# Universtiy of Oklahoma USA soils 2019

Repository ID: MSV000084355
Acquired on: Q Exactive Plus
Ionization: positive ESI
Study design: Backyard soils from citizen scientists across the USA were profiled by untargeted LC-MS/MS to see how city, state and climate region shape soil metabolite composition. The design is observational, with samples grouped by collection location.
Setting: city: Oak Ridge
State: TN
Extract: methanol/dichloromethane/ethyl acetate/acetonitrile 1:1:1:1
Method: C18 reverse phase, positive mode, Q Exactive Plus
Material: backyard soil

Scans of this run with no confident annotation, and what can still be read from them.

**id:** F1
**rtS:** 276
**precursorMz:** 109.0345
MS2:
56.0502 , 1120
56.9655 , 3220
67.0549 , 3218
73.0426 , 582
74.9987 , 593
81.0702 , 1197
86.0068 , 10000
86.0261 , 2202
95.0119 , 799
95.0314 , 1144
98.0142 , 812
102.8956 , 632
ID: No confident formula. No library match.

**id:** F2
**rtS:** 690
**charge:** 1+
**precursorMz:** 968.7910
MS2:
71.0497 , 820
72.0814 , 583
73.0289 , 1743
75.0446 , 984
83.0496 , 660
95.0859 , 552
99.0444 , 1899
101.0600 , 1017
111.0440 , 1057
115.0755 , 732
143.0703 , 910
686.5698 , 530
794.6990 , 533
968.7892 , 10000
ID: By mass alone: 143.0703 C7H11O3+, 115.0755 C6H11O2+, 111.0440 C6H7O2+, 101.0600 C5H9O2+, 99.0444 C5H7O2+, 95.0859 C7H11+, 83.0496 C5H7O+, 75.0446 C3H7O2+, 73.0289 C3H5O2+, 72.0814 C4H10N+, 71.0497 C4H7O+. No confident formula. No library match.

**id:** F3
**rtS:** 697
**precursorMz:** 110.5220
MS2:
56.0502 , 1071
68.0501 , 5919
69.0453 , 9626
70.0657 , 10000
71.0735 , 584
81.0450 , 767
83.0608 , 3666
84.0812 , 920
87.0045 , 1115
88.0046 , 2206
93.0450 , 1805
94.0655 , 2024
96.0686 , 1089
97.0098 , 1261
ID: No confident formula. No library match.

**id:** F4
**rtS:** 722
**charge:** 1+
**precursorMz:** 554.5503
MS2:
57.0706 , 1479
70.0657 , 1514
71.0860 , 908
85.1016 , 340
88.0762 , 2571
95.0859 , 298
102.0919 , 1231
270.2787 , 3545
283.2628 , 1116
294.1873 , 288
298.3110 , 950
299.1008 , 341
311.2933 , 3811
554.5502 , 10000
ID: Ion formula C35H72NO3+; adduct and structure open.
Assigned peaks: 57.0706 C4H9+; 71.0860 C5H11+; 85.1016 C6H13+; 95.0859 C7H11+; 283.2628 C18H35O2+; 298.3110 C19H40NO+; 554.5502 precursor
